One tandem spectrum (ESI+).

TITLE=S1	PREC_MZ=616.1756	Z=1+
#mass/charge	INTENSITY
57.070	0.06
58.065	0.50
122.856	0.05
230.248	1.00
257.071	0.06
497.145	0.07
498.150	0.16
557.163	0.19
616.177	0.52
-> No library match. No confident formula. By mass alone: 58.065 C3H8N+, 57.070 C4H9+. Eluted at 6.2 min.

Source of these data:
Sample origin: Homo sapiens
MS platform: Q Exactive
Clinical group: cystic fibrosis
Treatment: after Trikafta
Project: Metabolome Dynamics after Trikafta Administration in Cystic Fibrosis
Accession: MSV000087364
